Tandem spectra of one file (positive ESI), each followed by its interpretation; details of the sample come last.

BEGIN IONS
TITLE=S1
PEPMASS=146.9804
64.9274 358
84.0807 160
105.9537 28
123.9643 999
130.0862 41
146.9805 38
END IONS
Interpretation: Likely inorganic or metal-containing ion. Retention 7.6 min.

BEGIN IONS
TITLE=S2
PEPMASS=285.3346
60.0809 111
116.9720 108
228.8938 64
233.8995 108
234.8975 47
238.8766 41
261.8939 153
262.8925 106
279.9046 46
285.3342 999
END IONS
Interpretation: Likely inorganic or metal-containing ion. A better scan would help confirm this. Retention 7.4 min.

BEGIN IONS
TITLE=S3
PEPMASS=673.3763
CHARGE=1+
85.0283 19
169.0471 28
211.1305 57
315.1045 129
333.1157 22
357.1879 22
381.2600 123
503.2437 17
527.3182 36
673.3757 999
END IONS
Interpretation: Tentatively Rha-Rha-C10-C10, CCCCCCCC(CC(=O)O)OC(=O)CC(CCCCCCC)OC1OC(C)C(O)C(O)C1OC1OC(C)C(O)C(O)C1O or a related isomer (C32H58O13, [M+Na]+). Class: Fatty Acyls. Retention 7.6 min.
Possible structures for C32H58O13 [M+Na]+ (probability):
  Rha-Rha-C10-C10, CCCCCCCC(CC(=O)O)OC(=O)CC(CCCCCCC)OC1OC(C)C(O)C(O)C1OC1OC(C)C(O)C(O)C1O, p=65%
  CCCCCCCC(CC(=O)O)OC(=O)CC(CCCCCCC)OC1OC(C)C(O)C(OC2OC(C)C(O)C(O)C2O)C1O, p=6%
  CCCCCCCC(CC(=O)O)OC(=O)CC(CCCCCCC)OC1(OC2OC(C)C(O)C(O)C2O)COC(C)C(O)C1O, p=5%
  CCCCCC(C)C(CC(=O)O)OC(=O)CC(OC1OC(C)C(O)C(O)C1OC1OC(C)C(O)C(O)C1O)C(C)CCCCC, p=4%
  none of these, p=20%
Assigned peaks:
  85.0283 = C4H5O2+
  169.0471 = C6H10NaO4+
  211.1305 = C10H20NaO3+
  315.1045 = C12H20NaO8+
  333.1157 = C12H22NaO9+
  357.1879 = C16H30NaO7+
  381.2600 = C20H38NaO5+
  527.3182 = C26H48NaO9+
  673.3757 = C32H58NaO13+ (precursor)

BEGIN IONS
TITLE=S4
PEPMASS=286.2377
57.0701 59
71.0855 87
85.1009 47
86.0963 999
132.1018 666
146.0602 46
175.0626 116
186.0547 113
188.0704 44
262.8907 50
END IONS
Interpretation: Tentatively 2-(decanoylamino)hexanoic acid, CCCCCCCCCC(=O)NC(CCCC)C(=O)O or a related isomer (C16H31NO3, [M+H]+). Retention 7.2 min.
Possible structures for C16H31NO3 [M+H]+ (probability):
  Leu-C10:0, CCCCCCCCCC(=O)NC(CC(C)C)C(=O)O, p=30%
  2-(decanoylamino)hexanoic acid, CCCCCCCCCC(=O)NC(CCCC)C(=O)O, p=4%
  2-(decanoylamino)-3-methylpentanoic acid, CCCCCCCCCC(=O)NC(C(=O)O)C(C)CC (in silico), p=3%
  none of these, p=63%
Assigned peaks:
  57.0701 = C4H9+
  71.0855 = C5H11+
  85.1009 = C6H13+
  86.0963 = C5H12N+
  132.1018 = C6H14NO2+

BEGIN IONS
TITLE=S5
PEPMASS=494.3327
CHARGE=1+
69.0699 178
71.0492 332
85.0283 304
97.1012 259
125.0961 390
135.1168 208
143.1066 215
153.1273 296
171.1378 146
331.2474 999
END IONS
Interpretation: Tentatively CCCCCCCCCC(CC(=O)O)OC(=O)CC(CCC)OC1OC(C)C(O)C(O)C1O or a related isomer (C24H44O9, [M+NH4]+). Retention 7.3 min.
Assigned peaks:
  69.0699 = C5H9+
  71.0492 = C4H7O+
  85.0283 = C4H5O2+
  97.1012 = C7H13+
  125.0961 = C8H13O+
  135.1168 = C10H15+
  143.1066 = C8H15O2+
  153.1273 = C10H17O+
  171.1378 = C10H19O2+
  331.2474 = C18H35O5+

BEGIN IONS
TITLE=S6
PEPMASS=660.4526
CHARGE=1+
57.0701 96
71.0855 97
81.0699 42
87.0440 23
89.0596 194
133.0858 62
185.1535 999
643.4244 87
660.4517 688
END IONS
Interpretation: [M+NH4]+ of C31H62O13, probably CCCCCCCCC(=O)OCCOCCOCCOCCOCCOCCOCCOCCOCCOCCOCCO. Retention 7.0 min.
Possible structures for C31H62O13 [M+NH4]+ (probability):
  CCCCCCCCC(=O)OCCOCCOCCOCCOCCOCCOCCOCCOCCOCCOCCO, p=71%
  none of these, p=29%
Assigned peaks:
  57.0701 = C4H9+ (*CCCC)
  71.0855 = C5H11+ (*CCCCC)
  81.0699 = C6H9+
  89.0596 = C4H9O2+ (*CCOCCO)
  133.0858 = C6H13O3+ (*CCOCCOCCO)
  185.1535 = C11H21O2+ (*CCOC(=O)CCCCCCCC)
  643.4244 = C31H63O13+ (NH3 lost)
  660.4517 = C31H66NO13+ (precursor)

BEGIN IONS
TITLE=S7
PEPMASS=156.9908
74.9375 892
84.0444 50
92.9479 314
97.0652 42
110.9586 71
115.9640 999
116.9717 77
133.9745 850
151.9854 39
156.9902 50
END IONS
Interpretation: Likely inorganic or metal-containing ion. Retention 7.1 min.

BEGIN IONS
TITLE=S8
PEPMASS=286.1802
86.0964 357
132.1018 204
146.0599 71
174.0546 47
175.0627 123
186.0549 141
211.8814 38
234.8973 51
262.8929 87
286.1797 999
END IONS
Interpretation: Ion formula probably C18H24NO2+. Retention 7.2 min.
Possible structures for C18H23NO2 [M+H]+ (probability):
  CCCCCCCC=Cc1[nH]c2ccccc2c(=O)c1O (in silico), p=9%
  1-hydroxy-2-(non-1-en-1-yl)quinolin-4-one, CCCCCCCC=Cc1cc(=O)c2ccccc2n1O, p=5%
  3-(3-cyclohexylpropyl)-4-hydroxy-1H-quinolin-2-one, O=c1[nH]c2ccccc2c(O)c1CCCC1CCCCC1, p=4%
  none of these, p=82%
Assigned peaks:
  86.0964 = C5H12N+
  132.1018 = C6H14NO2+
  146.0599 = C9H8NO+
  174.0546 = C10H8NO2+
  175.0627 = C10H9NO2+•
  186.0549 = C11H8NO2+
  286.1797 = C18H24NO2+ (precursor)

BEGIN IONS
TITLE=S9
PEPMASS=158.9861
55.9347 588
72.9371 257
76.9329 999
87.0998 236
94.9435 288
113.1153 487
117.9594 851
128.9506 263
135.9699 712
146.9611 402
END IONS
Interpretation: Likely inorganic or metal-containing ion. Retention 7.0 min.

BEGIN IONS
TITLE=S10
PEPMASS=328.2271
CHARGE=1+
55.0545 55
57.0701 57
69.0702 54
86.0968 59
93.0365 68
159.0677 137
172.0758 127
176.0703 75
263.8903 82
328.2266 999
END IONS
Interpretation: Ion formula probably C21H30NO2+. Retention 7.3 min.
Assigned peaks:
  55.0545 = C4H7+
  57.0701 = C4H9+
  69.0702 = C5H9+
  86.0968 = C5H12N+
  159.0677 = C10H9NO+•
  172.0758 = C11H10NO+
  176.0703 = C10H10NO2+
  328.2266 = C21H30NO2+ (precursor)

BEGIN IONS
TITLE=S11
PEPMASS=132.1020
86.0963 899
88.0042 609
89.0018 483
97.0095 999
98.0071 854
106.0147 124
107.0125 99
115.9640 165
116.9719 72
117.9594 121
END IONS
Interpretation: Ion formula C6H14NO2+; adduct and structure open. Possibly formed in the source. Much of the strong signal is not assigned to this ion. Retention 7.2 min.

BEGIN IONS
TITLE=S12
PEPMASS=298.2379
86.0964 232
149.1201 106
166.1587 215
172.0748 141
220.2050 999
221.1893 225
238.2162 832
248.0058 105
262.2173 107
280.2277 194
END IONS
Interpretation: C17H32NO3+; most likely C17H31NO3 as [M+H]+. No structure assigned. Retention 7.3 min.
Assigned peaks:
  86.0964 = C5H12N+
  149.1201 = C10H15N+•
  166.1587 = C11H20N+
  220.2050 = C15H26N+ (C2H6O3 lost)
  221.1893 = C15H25O+ (C2H7NO2 lost)
  238.2162 = C15H28NO+ (C2H4O2 lost)
  262.2173 = C17H28NO+ (2 H2O lost)
  280.2277 = C17H30NO2+ (H2O lost)

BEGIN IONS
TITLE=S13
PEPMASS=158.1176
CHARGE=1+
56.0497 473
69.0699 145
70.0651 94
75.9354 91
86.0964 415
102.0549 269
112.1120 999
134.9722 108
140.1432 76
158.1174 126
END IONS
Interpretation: C8H16NO2+; most likely C8H15NO2 as [M+H]+. No structure assigned. Retention 7.0 min.
Assigned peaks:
  56.0497 = C3H6N+
  69.0699 = C5H9+ (C3H7NO2 lost)
  70.0651 = C4H8N+ (C4H8O2 lost)
  86.0964 = C5H12N+ (C3H4O2 lost)
  102.0549 = C4H8NO2+ (C4H8 lost)
  112.1120 = C7H14N+ (CH2O2 lost)
  158.1174 = C8H16NO2+ (precursor)

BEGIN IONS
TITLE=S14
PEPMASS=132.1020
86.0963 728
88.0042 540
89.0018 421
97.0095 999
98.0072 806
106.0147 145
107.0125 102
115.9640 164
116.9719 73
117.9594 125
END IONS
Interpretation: Ion formula C6H14NO2+; adduct and structure open. Possibly formed in the source. Much of the strong signal is not assigned to this ion. Retention 7.8 min.

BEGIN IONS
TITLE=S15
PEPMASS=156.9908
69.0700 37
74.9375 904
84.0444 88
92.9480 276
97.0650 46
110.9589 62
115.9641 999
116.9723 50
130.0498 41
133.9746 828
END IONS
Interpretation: Likely inorganic or metal-containing ion. Retention 7.8 min.

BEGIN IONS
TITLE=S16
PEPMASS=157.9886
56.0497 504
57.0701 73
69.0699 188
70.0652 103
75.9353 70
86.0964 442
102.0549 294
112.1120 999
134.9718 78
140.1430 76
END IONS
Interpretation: No confident formula. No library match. Retention 7.2 min.

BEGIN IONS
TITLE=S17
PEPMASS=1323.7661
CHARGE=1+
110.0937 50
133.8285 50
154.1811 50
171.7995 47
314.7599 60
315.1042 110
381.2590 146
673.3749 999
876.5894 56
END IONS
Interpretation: Ion formula C64H116NaO26+; adduct and structure open. Much of the strong signal is not assigned to this ion. Retention 7.6 min.

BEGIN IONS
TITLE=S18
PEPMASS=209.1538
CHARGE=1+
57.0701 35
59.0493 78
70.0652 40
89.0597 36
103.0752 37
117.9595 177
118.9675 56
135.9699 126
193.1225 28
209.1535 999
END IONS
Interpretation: Low-mass fragments fit 103.0752 C5H11O2+, 89.0597 C4H9O2+, 59.0493 C3H7O+, 57.0701 C4H9+. No confident formula. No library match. Retention 7.4 min.

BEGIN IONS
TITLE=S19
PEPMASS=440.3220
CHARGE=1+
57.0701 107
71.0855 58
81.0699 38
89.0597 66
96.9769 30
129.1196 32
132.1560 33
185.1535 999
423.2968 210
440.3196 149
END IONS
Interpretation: [M+NH4]+ of C21H42O8; best candidate, uncertain: CCCCCCCCC(=O)OCCOCCOCCOCCOCCOCCO. Retention 7.4 min.
Possible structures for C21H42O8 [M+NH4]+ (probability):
  CCCCCCCCC(=O)OCCOCCOCCOCCOCCOCCO, p=65%
  CC(CC(=O)OCCOCCOCCOCCOCCOCCO)CC(C)(C)C, p=5%
  none of these, p=30%
Assigned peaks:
  57.0701 = C4H9+
  71.0855 = C5H11+
  89.0597 = C4H9O2+
  185.1535 = C11H21O2+
  440.3196 = C21H46NO8+ (precursor)

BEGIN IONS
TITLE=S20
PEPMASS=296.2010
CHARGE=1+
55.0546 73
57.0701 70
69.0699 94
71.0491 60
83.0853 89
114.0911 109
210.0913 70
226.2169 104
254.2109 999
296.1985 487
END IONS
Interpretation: Ion formula probably C20H26NO+. A better scan would help confirm this. Much of the strong signal is not assigned to this ion. Retention 7.1 min.

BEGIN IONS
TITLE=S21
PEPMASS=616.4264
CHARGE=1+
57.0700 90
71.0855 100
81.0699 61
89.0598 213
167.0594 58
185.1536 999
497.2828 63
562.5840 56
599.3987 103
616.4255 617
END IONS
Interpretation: [M+NH4]+ of C29H58O12; best candidate, uncertain: CCCCCCCCC(=O)OCCOCCOCCOCCOCCOCCOCCOCCOCCOCCO. Retention 7.7 min.
Possible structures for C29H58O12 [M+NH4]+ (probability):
  CCCCCCCCC(=O)OCCOCCOCCOCCOCCOCCOCCOCCOCCOCCO, p=67%
  none of these, p=33%
Assigned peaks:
  57.0700 = C4H9+
  71.0855 = C5H11+
  81.0699 = C6H9+
  89.0598 = C4H9O2+
  185.1536 = C11H21O2+
  599.3987 = C29H59O12+ (NH3 lost)
  616.4255 = C29H62NO12+ (precursor)

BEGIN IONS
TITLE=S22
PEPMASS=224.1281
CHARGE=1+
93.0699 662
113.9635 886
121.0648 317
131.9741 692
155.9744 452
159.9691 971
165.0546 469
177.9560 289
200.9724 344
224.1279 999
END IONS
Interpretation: Ion formula C12H18NO3+; adduct and structure open. A better scan would help confirm this. Much of the strong signal is not assigned to this ion. Retention 7.5 min.

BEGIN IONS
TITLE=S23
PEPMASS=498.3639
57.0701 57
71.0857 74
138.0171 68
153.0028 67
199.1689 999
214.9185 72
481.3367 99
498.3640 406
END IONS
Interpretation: [M+NH4]+ of C24H48O9; best candidate, uncertain: CCCCCCCCCC(=O)OCCOCCOCCOCCOCCOCCOCCO. Retention 7.3 min.
Possible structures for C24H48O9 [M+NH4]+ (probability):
  CCCCCCCCCC(=O)OCCOCCOCCOCCOCCOCCOCCO, p=60%
  none of these, p=40%
Assigned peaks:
  57.0701 = C4H9+
  71.0857 = C5H11+
  153.0028 = C3H5O7+
  199.1689 = C12H23O2+
  481.3367 = C24H49O9+ (NH3 lost)
  498.3640 = C24H52NO9+ (precursor)

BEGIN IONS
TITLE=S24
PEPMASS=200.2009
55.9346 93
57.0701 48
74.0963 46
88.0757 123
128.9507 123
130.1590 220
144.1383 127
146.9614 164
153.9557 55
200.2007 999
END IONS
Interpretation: [M+H]+ of C12H25NO; best candidate, uncertain: N,N-dibutylbutanamide, CCCCN(CCCC)C(=O)CCC. Retention 7.0 min.

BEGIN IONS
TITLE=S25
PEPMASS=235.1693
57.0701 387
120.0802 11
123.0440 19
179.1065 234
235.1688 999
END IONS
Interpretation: [M+H]+ of C15H22O2, probably 3,5-Ditert-butyl-4-hydroxybenzaldehyde, CC(C)(C)c1cc(C=O)cc(C(C)(C)C)c1O. Retention 7.3 min.
Possible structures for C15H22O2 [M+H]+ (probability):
  3,5-Ditert-butyl-4-hydroxybenzaldehyde, CC(C)(C)c1cc(C=O)cc(C(C)(C)C)c1O, p=88%
  3,5-Di-tert-butylsalicylaldehyde, CC(C)(C)c1cc(C=O)c(O)c(C(C)(C)C)c1, p=6%
  none of these, p=6%
Assigned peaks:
  57.0701 = C4H9+ (*C(C)(C)C)
  123.0440 = C7H7O2+
  179.1065 = C11H15O2+ (*c1cc(C=O)cc(C(C)(C)C)c1O)
  235.1688 = C15H23O2+ (precursor)

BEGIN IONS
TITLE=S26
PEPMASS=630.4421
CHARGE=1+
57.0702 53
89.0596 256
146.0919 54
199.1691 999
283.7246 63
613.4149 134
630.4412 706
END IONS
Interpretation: [M+NH4]+ of C30H60O12, probably CCCCCCCCCC(=O)OCCOCCOCCOCCOCCOCCOCCOCCOCCOCCO. Class: Fatty Acyls. Retention 7.3 min.
Possible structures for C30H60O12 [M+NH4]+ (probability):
  CCCCCCCCCC(=O)OCCOCCOCCOCCOCCOCCOCCOCCOCCOCCO, p=73%
  none of these, p=27%
Assigned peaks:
  57.0702 = C4H9+ (*CCCC)
  89.0596 = C4H9O2+ (*CCOCCO)
  199.1691 = C12H23O2+ (*CCOC(=O)CCCCCCCCC)
  613.4149 = C30H61O12+ (NH3 lost)
  630.4412 = C30H64NO12+ (precursor)

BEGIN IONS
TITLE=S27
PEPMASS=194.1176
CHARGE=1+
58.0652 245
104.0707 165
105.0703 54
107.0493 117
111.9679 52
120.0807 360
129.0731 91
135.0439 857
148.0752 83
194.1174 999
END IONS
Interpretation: [M]+ of C11H16NO2; best candidate, uncertain: (4-carboxyphenyl)methyl-trimethylazanium, C[N+](C)(C)Cc1ccc(C(=O)O)cc1. Retention 7.2 min.
Possible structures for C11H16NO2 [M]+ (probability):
  (4-carboxyphenyl)methyl-trimethylazanium, C[N+](C)(C)Cc1ccc(C(=O)O)cc1, p=54%
  (3-carboxyphenyl)methyl-trimethylazanium, C[N+](C)(C)Cc1cccc(C(=O)O)c1, p=6%
  none of these, p=40%
Assigned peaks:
  58.0652 = C3H8N+
  104.0707 = C4H10NO2+ (C7H6 lost)
  105.0703 = C8H9+ (C3H7NO2 lost)
  107.0493 = C7H7O+ (C4H9NO lost)
  120.0807 = C8H10N+ (C3H6O2 lost)
  135.0439 = C8H7O2+ (C3H9N lost)
  148.0752 = C9H10NO+ (C2H6O lost)
  194.1174 = C11H16NO2+ (precursor)

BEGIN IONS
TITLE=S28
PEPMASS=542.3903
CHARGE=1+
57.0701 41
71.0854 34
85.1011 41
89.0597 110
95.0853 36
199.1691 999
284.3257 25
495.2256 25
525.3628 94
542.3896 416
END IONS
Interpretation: [M+NH4]+ of C26H52O10, probably CCCCCCCCCC(=O)OCCOCCOCCOCCOCCOCCOCCOCCO. Retention 7.3 min.
Possible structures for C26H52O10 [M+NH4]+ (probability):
  CCCCCCCCCC(=O)OCCOCCOCCOCCOCCOCCOCCOCCO, p=70%
  none of these, p=30%
Assigned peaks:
  57.0701 = C4H9+ (*CCCC)
  85.1011 = C6H13+ (*CCCCCC)
  89.0597 = C4H9O2+ (*CCOCCO)
  199.1691 = C12H23O2+ (*CCOC(=O)CCCCCCCCC)
  525.3628 = C26H53O10+ (NH3 lost)
  542.3896 = C26H56NO10+ (precursor)

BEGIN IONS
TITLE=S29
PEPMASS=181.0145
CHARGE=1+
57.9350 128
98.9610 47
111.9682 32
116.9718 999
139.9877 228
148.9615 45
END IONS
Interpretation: Likely inorganic or metal-containing ion. Retention 7.2 min.

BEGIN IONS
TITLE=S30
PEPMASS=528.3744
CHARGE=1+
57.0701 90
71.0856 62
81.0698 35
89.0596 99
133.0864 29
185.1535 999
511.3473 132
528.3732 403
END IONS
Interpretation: [M+NH4]+ of C25H50O10; best candidate, uncertain: CCCCCCCCC(=O)OCCOCCOCCOCCOCCOCCOCCOCCO. Retention 7.4 min.
Possible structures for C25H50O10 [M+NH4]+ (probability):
  CCCCCCCCC(=O)OCCOCCOCCOCCOCCOCCOCCOCCO, p=66%
  none of these, p=34%
Assigned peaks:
  57.0701 = C4H9+
  71.0856 = C5H11+
  89.0596 = C4H9O2+
  185.1535 = C11H21O2+
  511.3473 = C25H51O10+ (NH3 lost)
  528.3732 = C25H54NO10+ (precursor)

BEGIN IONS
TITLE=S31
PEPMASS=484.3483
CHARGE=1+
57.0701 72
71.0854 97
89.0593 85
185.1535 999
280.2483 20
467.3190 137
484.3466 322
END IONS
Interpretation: [M+NH4]+ of C23H46O9, probably CCCCCCCCC(=O)OCCOCCOCCOCCOCCOCCOCCO. Retention 7.5 min.
Possible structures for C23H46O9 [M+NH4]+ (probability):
  CCCCCCCCC(=O)OCCOCCOCCOCCOCCOCCOCCO, p=72%
  none of these, p=28%
Assigned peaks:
  57.0701 = C4H9+ (*CCCC)
  71.0854 = C5H11+ (*CCCCC)
  89.0593 = C4H9O2+ (*CCOCCO)
  185.1535 = C11H21O2+ (*CCOC(=O)CCCCCCCC)
  484.3466 = C23H50NO9+ (precursor)

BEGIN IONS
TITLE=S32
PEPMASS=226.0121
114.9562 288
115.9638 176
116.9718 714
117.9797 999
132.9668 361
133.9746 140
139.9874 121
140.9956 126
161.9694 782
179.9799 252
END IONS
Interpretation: Likely inorganic or metal-containing ion. Retention 7.8 min.

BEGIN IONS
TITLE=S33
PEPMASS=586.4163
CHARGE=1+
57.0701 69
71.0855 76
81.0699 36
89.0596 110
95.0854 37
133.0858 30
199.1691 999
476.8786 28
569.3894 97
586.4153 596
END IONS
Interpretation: [M+NH4]+ of C28H56O11, probably CCCCCCCCCC(=O)OCCOCCOCCOCCOCCOCCOCCOCCOCCO. Class: Fatty Acyls. Retention 7.3 min.
Possible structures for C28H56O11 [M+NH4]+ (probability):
  CCCCCCCCCC(=O)OCCOCCOCCOCCOCCOCCOCCOCCOCCO, p=70%
  none of these, p=30%
Assigned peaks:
  57.0701 = C4H9+ (*CCCC)
  71.0855 = C5H11+ (*CCCCC)
  89.0596 = C4H9O2+ (*CCOCCO)
  199.1691 = C12H23O2+ (*CCOC(=O)CCCCCCCCC)
  569.3894 = C28H57O11+ (NH3 lost)
  586.4153 = C28H60NO11+ (precursor)

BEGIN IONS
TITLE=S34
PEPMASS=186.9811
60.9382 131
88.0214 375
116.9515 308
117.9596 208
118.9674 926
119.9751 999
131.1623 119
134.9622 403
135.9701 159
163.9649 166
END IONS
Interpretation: Likely inorganic or metal-containing ion. Retention 7.8 min.

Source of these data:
Source: Pseudomonas aeruginosa
Instrument: Q Exactive
Preparation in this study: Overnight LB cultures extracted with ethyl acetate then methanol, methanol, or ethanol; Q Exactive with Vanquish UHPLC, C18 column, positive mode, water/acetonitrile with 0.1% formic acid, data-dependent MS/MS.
Health: cystic fibrosis clinical isolate
Medium: Lysogeny Broth (LB)
Strain: isolate VVP77
Extract: ethanol
Material: culture
Title: P aeruginosa specialized metabolome
Keywords: cystic fibrosis, pseudomonas
Repository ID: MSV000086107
